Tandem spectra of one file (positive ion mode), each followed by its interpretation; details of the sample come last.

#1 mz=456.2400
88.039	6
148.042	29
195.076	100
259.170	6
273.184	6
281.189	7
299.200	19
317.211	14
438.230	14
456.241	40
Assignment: Losses from the precursor: H2O to 438.230. Fragments with one fitting formula: 88.039 C3H6NO2+. Observed at 10.0 min.

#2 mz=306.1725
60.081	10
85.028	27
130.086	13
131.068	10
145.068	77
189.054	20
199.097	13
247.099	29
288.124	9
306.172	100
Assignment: C14H28NO4S+; most likely C14H27NO4S as [M+H]+. No structure assigned. Observed at 10.1 min.
Chance of each structure for C14H27NO4S [M+H]+: 21% CSCCCCCC(=O)OC(CC(=O)[O-])C[N+](C)(C)C (in silico); 79% not listed
Peak formulas, by exact mass: 60.081 = C3H10N+; 85.028 = C4H5O2+; 130.086 = C6H12NO2+; 145.068 = C7H13OS+; 199.097 = C10H15O4+; 247.099 = C11H19O4S+ loss of C3H9N; 306.172 = C14H28NO4S+ precursor

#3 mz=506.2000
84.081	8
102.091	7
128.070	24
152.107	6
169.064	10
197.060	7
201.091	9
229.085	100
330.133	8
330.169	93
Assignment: Tentative formulas, best first: C25H32NO10+, score 0.43. Losses from the precursor: C6H8O6 to 330.169. Fragments with one fitting formula: 152.107 C9H14NO+, 128.070 C6H10NO2+, 102.091 C5H12NO+, 84.081 C5H10N+. Observed at 10.4 min.

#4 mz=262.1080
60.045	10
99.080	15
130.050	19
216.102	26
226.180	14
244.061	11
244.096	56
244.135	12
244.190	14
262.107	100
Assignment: Losses from the precursor: CH2O2 to 216.102. Fragments with one fitting formula: 130.050 C5H8NO3+, 99.080 C6H11O+, 60.045 C2H6NO+. Observed at 9.9 min.

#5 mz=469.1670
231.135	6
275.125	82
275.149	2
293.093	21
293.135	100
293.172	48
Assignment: Tentative composition C20H30NaO11+. Observed at 10.1 min.
Peak formulas, by exact mass: 231.135 = C13H20NaO2+; 275.125 = C14H20NaO4+; 293.135 = C14H22NaO5+; 293.172 = C15H26NaO4+

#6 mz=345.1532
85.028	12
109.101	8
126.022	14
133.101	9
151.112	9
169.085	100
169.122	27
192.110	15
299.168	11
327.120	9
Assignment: Losses from the precursor: C6H8O6 to 169.122. Fragments with one fitting formula: 151.112 C10H15O+, 133.101 C10H13+, 109.101 C8H13+, 85.028 C4H5O2+. Observed at 10.0 min.

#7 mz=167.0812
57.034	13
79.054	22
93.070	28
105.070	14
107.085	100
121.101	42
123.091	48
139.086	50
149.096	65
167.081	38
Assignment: Composition C8H11N2O2+; not identified further. Observed at 9.8 min.

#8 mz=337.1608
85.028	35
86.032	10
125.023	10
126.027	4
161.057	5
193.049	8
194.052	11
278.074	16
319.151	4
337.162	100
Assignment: [M+H]+ of C14H20N6O4; best candidate, uncertain: CC(=O)N1C2NC3C4NC2N(C(C)=O)C1C(N3C(C)=O)N4C(C)=O. A better scan would help confirm this. Observed at 10.4 min.
Chance of each structure for C14H20N6O4 [M+H]+: 64% CC(=O)N1C2NC3C4NC2N(C(C)=O)C1C(N3C(C)=O)N4C(C)=O; 36% not listed
Peak formulas, by exact mass: 85.028 = C4H5O2+; 125.023 = C6H5O3+; 161.057 = C6H5N6+; 193.049 = C10H9O4+; 319.151 = C14H19N6O3+ loss of H2O; 337.162 = C14H21N6O4+ precursor

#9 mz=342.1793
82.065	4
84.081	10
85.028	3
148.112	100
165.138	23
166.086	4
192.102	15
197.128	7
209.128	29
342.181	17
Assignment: Tentative formulas, best first: C19H24N3O3+, score 0.12. Fragments with one fitting formula: 165.138 C10H17N2+, 148.112 C10H14N+, 84.081 C5H10N+. Observed at 10.3 min.

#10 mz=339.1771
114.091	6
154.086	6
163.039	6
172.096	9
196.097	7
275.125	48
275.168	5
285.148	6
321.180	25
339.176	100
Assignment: Fragments with one fitting formula: 172.096 C8H14NO3+, 114.091 C6H12NO+. Observed at 10.2 min.

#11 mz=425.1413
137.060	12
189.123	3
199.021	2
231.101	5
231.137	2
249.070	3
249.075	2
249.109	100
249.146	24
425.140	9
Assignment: C18H26NaO10+; most likely C18H26O10 as [M+Na]+. No structure assigned. Observed at 10.2 min.
Peak formulas, by exact mass: 137.060 = C8H9O2+; 231.101 = C14H15O3+; 249.109 = C12H18NaO4+; 249.146 = C13H22NaO3+; 425.140 = C18H26NaO10+ precursor

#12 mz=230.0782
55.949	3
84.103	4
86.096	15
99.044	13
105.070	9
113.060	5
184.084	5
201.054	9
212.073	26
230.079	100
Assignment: Composition C11H13NNaO3+; not identified further. This ion alone may not settle the call. Observed at 10.4 min.

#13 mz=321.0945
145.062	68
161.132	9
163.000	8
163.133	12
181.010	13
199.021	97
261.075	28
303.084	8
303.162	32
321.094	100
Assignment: Losses from the precursor: C6H8O6 to 145.062. Fragments with one fitting formula: 163.133 C8H19O3+. Observed at 10.1 min.

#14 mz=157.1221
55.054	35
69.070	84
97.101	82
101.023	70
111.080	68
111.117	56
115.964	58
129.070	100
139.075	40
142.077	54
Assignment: Losses from the precursor: CH2O2 to 111.117, C2H6O to 111.080, C2H4O2 to 97.101. Fragments with one fitting formula: 111.117 C8H15+, 111.080 C7H11O+, 97.101 C7H13+, 69.070 C5H9+, 55.054 C4H7+. Observed at 9.9 min.

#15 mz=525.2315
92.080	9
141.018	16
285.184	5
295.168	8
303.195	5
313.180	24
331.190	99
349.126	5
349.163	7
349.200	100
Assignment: C26H37O11+; most likely C26H36O11 as [M+H]+. No structure assigned. Observed at 9.8 min.
Peak formulas, by exact mass: 141.018 = C6H5O4+; 285.184 = C19H25O2+; 295.168 = C20H23O2+; 303.195 = C19H27O3+; 313.180 = C20H25O3+; 331.190 = C20H27O4+; 349.200 = C20H29O5+

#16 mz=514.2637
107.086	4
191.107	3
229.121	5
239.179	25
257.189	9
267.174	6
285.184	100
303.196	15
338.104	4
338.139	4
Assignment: C25H40NO10+; most likely C25H36O10 as [M+NH4]+. No structure assigned. Observed at 10.0 min.
Peak formulas, by exact mass: 107.086 = C8H11+; 229.121 = C15H17O2+; 239.179 = C18H23+; 257.189 = C18H25O+; 267.174 = C19H23O+; 285.184 = C19H25O2+; 303.196 = C19H27O3+

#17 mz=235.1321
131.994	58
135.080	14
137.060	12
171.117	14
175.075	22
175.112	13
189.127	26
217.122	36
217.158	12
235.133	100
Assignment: Composition C14H19O3+; not identified further. Observed at 10.2 min.
Peak formulas, by exact mass: 135.080 = C9H11O+; 137.060 = C8H9O2+ loss of C6H10O; 171.117 = C13H15+ loss of CH2O2 + H2O; 175.075 = C11H11O2+ loss of C3H8O; 175.112 = C12H15O+ loss of C2H4O2; 189.127 = C13H17O+ loss of CH2O2; 217.122 = C14H17O2+ loss of H2O; 235.133 = C14H19O3+ precursor

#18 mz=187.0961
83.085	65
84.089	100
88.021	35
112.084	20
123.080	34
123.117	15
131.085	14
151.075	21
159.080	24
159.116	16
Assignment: C9H15O4+; most likely C9H14O4 as [M+H]+. No structure assigned. Observed at 10.4 min.

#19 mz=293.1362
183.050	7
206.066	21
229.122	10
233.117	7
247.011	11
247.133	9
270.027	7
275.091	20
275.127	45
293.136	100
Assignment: No confident match or formula. Observed at 10.0 min.

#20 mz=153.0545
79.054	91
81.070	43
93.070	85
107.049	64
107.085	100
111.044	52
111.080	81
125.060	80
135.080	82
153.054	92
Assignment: Composition C8H9O3+; not identified further. Observed at 10.0 min.
Peak formulas, by exact mass: 79.054 = C6H7+ loss of C2H2O3; 81.070 = C6H9+ loss of C2O3; 107.049 = C7H7O+ loss of CH2O2; 111.044 = C6H7O2+ loss of C2H2O; 125.060 = C7H9O2+ loss of CO; 153.054 = C8H9O3+ precursor

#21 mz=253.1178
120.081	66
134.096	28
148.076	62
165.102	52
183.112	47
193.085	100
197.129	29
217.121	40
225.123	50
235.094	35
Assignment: C12H17N2O4+; most likely C12H16N2O4 as [M+H]+. No structure assigned. Observed at 10.0 min.
Peak formulas, by exact mass: 120.081 = C8H10N+; 134.096 = C9H12N+; 148.076 = C9H10NO+; 165.102 = C9H13N2O+ loss of C3H4O3; 183.112 = C9H15N2O2+ loss of C3H2O2; 193.085 = C11H13O3+ loss of CH4N2O; 197.129 = C10H17N2O2+ loss of C2O2; 225.123 = C11H17N2O3+ loss of CO

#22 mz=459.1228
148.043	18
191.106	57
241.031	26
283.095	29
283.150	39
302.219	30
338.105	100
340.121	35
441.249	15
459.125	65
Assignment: No annotation. Observed at 10.0 min.

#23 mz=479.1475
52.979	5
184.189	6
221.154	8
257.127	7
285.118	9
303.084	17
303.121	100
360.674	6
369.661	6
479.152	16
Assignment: Tentative formulas, best first: C22H27N2O8S+, score 0.51. The first would be C22H26N2O8S as [M+H]+. Under C22H27N2O8S+: peaks explained: 257.127 C15H17N2O2+, 221.154 C14H21O2+. Observed at 9.9 min.

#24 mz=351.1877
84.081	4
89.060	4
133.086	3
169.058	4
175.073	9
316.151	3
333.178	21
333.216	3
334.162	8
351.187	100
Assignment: Tentative composition C16H28N2NaO5+. Observed at 10.3 min.
Peak formulas, by exact mass: 84.081 = C5H10N+; 89.060 = C4H9O2+; 133.086 = C6H13O3+; 169.058 = C5H10N2NaO3+; 175.073 = C9H12NaO2+; 333.178 = C16H26N2NaO4+ loss of H2O; 334.162 = C16H25NNaO5+ loss of NH3; 351.187 = C16H28N2NaO5+ precursor

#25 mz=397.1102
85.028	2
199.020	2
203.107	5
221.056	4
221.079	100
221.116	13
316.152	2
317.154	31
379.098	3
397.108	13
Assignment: Losses from the precursor: SO3 to 317.154, C6H8O6 to 221.079. Observed at 9.8 min.

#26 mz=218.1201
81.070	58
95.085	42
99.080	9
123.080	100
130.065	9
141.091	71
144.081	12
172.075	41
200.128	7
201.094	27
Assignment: Tentative composition C10H20NO2S+. Observed at 10.1 min.
Peak formulas, by exact mass: 81.070 = C6H9+; 95.085 = C7H11+; 99.080 = C6H11O+; 123.080 = C8H11O+ loss of C2H9NOS; 141.091 = C8H13O2+ loss of C2H7NS; 201.094 = C10H17O2S+ loss of NH3

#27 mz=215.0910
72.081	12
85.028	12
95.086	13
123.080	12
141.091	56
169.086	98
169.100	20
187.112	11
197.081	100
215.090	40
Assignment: [M+H]+ of C10H14O5; best candidate, uncertain: cantharidic acid, CC1(C(=O)O)C2CCC(O2)C1(C)C(=O)O. Observed at 10.0 min.
Chance of each structure for C10H14O5 [M+H]+: 60% cantharidic acid, CC1(C(=O)O)C2CCC(O2)C1(C)C(=O)O; 40% not listed
Peak formulas, by exact mass: 85.028 = C4H5O2+; 95.086 = C7H11+; 123.080 = C8H11O+ loss of C2H4O4; 141.091 = C8H13O2+ loss of C2H2O3; 169.086 = C9H13O3+ loss of CH2O2; 197.081 = C10H13O4+ loss of H2O; 215.090 = C10H15O5+ precursor

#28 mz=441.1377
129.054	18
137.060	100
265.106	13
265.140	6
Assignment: Tentative formulas, best first: C17H27N2NaO8P+, score 0.33. Losses from the precursor: C6H8O6 to 265.106. Fragments with one fitting formula: 129.054 C6H9O3+. Observed at 9.9 min.

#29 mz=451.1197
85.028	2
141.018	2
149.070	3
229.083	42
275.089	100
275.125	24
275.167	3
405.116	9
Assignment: C19H24NaO11+; most likely C19H24O11 as [M+Na]+. No structure assigned. Observed at 9.8 min.
Chance of each structure for C19H24O11 [M+Na]+: 5% CC(C)=CCc1c(OC2OC(C(=O)O)C(O)C(O)C2O)cc(O)c(CC(=O)O)c1O; 5% CC(C)=CCc1c(O)cc(OC2OC(C(=O)O)C(O)C(O)C2O)c(CC(=O)O)c1O; 90% not listed
Peak formulas, by exact mass: 229.083 = C12H14NaO3+; 275.089 = C13H16NaO5+; 275.125 = C14H20NaO4+; 405.116 = C18H22NaO9+ loss of CH2O2

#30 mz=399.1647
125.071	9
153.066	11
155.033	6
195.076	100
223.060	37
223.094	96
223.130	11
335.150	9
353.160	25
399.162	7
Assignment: Tentative composition C19H27O9+. This ion alone may not settle the call. Much of the strong signal is not assigned to this ion. Observed at 10.3 min.

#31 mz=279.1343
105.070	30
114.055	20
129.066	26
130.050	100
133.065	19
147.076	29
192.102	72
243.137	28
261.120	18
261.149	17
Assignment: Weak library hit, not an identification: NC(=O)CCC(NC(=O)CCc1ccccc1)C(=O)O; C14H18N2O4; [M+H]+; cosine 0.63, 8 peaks. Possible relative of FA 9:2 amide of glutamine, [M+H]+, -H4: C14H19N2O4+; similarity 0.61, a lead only. Fragments with one fitting formula: 147.076 C5H11N2O3+, 130.050 C5H8NO3+, 129.066 C5H9N2O2+, 114.055 C5H8NO2+, 105.070 C8H9+. Observed at 10.0 min.

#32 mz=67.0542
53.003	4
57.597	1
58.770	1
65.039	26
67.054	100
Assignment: Tentative composition C5H7+. May be an in-source fragment. Observed at 10.4 min.

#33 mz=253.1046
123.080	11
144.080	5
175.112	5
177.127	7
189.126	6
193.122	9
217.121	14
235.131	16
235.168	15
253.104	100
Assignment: Tentative composition C11H18NaO5+. The call may need more than this one scan. Observed at 10.3 min.

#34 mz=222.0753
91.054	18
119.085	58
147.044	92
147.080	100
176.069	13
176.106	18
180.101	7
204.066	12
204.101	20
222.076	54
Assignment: C11H12NO4+; most likely C11H11NO4 as [M+H]+. No structure assigned. Observed at 9.9 min.
Peak formulas, by exact mass: 91.054 = C7H7+; 119.085 = C9H11+; 147.044 = C9H7O2+ loss of C2H5NO2; 147.080 = C10H11O+ loss of CHNO3; 204.066 = C11H10NO3+ loss of H2O; 222.076 = C11H12NO4+ precursor

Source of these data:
Organism or sample type: Homo sapiens
Treatment: smokers
Material: urine
Method: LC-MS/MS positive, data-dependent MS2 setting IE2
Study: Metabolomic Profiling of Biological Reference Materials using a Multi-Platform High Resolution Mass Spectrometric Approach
